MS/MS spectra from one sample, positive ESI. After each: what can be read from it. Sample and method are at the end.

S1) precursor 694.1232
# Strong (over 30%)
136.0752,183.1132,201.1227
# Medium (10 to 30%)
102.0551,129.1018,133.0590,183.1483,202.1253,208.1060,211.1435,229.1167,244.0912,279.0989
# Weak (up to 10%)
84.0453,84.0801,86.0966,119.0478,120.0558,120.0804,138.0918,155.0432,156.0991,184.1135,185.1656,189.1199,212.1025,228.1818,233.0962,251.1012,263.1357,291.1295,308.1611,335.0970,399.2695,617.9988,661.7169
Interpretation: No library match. No formula scored well. Small ions: 138.0918 C8H12NO+, 102.0551 C4H8NO2+, 86.0966 C5H12N+, 84.0801 C5H10N+, 84.0453 C4H6NO+. tR 5.7 min.

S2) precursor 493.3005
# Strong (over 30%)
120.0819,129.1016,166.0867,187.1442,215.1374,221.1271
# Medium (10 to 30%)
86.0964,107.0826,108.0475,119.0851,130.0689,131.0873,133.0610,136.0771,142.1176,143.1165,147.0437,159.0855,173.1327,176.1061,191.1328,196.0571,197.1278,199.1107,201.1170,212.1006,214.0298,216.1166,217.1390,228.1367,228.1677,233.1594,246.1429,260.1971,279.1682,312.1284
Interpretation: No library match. No formula scored well. Small ions: 173.1327 C13H17+, 119.0851 C9H11+, 86.0964 C5H12N+. Often a marker: 86.0964 (leucine or isoleucine immonium); isomers are possible. tR 5.6 min.

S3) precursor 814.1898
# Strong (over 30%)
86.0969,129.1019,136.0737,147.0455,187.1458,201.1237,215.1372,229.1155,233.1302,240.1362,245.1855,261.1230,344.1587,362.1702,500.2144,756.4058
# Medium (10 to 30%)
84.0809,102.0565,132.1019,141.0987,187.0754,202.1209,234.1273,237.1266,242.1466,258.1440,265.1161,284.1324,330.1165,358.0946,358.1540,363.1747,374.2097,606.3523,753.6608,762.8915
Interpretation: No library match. No formula scored well. Small ions: 86.0969 C5H12N+, 84.0809 C5H10N+. Often a marker: 86.0969 (leucine or isoleucine immonium), 84.0809 (lysine or pipecolate immonium); isomers are possible. tR 5.5 min.

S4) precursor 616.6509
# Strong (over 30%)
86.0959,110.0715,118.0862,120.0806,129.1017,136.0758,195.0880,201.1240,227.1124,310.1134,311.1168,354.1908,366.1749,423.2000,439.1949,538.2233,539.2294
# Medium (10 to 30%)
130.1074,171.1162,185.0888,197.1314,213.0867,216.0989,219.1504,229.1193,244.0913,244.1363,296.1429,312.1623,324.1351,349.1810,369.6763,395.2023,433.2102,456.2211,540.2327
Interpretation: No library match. No formula scored well. Small ions: 118.0862 C5H12NO2+, 86.0959 C5H12N+. Often a marker: 86.0959 (leucine or isoleucine immonium); isomers are possible. tR 5.6 min.

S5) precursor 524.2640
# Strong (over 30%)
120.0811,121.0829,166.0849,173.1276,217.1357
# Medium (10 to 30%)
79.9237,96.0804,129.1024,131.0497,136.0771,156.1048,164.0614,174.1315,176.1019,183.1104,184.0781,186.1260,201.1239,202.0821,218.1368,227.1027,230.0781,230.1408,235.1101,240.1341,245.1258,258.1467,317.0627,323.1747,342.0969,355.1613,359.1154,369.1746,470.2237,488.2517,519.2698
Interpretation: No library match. No formula scored well. Small ions: 96.0804 C6H10N+. tR 6.2 min.

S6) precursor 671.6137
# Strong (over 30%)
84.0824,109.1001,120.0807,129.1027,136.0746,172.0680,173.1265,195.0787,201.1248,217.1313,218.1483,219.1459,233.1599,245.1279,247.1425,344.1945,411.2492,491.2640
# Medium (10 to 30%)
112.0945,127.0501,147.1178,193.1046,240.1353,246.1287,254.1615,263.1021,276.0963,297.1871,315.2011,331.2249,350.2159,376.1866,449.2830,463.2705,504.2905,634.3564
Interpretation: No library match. No formula scored well. Small ions: 147.1178 C11H15+. tR 6.1 min.

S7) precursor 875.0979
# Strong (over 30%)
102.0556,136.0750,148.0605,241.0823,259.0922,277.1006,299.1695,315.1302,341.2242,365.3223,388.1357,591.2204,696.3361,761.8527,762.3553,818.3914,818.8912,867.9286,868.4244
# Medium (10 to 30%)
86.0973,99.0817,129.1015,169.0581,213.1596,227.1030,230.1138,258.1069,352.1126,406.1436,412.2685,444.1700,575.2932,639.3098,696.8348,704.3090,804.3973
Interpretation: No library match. No formula scored well. Small ions: 102.0556 C4H8NO2+, 86.0973 C5H12N+. Often a marker: 86.0973 (leucine or isoleucine immonium); isomers are possible. tR 6.0 min.

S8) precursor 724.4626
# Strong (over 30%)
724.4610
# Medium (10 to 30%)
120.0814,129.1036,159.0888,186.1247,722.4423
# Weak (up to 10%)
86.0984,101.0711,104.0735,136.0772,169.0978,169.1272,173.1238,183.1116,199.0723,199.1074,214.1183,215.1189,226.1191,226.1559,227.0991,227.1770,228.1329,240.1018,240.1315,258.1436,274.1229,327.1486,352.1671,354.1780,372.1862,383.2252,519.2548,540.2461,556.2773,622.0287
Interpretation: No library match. No formula scored well. Small ions: 101.0711 C4H9N2O+. tR 5.6 min.

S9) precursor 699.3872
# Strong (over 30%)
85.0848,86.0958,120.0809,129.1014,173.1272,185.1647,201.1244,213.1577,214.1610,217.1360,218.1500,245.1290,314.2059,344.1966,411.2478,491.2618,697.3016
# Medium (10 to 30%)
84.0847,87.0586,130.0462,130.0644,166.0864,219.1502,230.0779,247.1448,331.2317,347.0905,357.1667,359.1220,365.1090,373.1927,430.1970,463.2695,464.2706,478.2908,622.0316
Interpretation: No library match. No formula scored well. Small ions: 86.0958 C5H12N+. Often a marker: 86.0958 (leucine or isoleucine immonium); isomers are possible. tR 6.1 min.

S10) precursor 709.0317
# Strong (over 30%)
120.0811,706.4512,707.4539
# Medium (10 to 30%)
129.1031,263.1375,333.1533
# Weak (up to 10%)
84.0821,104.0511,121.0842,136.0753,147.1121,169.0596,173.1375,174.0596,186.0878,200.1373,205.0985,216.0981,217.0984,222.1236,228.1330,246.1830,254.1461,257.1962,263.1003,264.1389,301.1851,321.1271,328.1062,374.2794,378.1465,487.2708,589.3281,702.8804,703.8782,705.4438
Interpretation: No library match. No formula scored well. Small ions: 147.1121 C6H15N2O2+. tR 5.9 min.

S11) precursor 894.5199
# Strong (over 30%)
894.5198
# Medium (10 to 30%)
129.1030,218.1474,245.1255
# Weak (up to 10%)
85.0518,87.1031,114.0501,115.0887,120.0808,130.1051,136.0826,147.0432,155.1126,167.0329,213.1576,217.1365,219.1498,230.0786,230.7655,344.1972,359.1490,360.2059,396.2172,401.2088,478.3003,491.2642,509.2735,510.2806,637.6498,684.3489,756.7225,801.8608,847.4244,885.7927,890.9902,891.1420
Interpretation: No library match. No formula scored well. tR 6.3 min.

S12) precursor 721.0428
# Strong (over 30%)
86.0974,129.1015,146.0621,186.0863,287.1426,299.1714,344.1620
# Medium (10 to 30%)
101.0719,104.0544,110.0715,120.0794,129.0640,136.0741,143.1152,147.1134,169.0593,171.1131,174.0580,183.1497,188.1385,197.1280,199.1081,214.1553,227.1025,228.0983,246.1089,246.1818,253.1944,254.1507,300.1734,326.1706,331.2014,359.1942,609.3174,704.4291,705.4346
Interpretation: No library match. No formula scored well. Small ions: 101.0719 C4H9N2O+, 86.0974 C5H12N+. Often a marker: 86.0974 (leucine or isoleucine immonium); isomers are possible. tR 5.7 min.

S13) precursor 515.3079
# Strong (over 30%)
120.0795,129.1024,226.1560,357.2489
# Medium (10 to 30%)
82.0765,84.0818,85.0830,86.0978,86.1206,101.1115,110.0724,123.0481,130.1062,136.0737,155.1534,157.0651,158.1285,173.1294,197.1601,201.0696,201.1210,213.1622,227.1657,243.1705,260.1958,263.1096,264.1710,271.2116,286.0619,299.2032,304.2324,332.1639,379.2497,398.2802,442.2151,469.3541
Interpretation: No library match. No formula scored well. Small ions: 155.1534 C9H19N2+, 84.0818 C5H10N+. Often a marker: 84.0818 (lysine or pipecolate immonium); isomers are possible. tR 6.1 min.

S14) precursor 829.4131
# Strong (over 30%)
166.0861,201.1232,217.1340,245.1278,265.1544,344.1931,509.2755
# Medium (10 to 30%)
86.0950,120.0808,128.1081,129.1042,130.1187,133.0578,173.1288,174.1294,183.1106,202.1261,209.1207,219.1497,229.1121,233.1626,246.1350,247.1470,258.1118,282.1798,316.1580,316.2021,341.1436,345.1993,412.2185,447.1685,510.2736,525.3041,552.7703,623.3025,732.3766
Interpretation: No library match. No formula scored well. Small ions: 128.1081 C7H14NO+. tR 6.2 min.

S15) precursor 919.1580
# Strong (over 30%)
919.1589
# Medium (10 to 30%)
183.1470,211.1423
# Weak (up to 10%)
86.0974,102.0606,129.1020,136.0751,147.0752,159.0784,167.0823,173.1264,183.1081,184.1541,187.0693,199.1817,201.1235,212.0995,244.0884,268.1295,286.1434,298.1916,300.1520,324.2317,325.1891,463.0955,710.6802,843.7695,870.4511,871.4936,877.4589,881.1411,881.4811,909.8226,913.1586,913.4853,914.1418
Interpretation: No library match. No formula scored well. Small ions: 147.0752 C5H11N2O3+, 86.0974 C5H12N+. Often a marker: 86.0974 (leucine or isoleucine immonium); isomers are possible. tR 6.0 min.

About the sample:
Source: Solanum tuberosum
MS platform: maXis Impact
Sample metadata: material: potato tuber; flesh color: Purple; method: C18 reversed-phase, positive polarity, maXis Impact; treatment: Baked; strain: Purple Majesty
Data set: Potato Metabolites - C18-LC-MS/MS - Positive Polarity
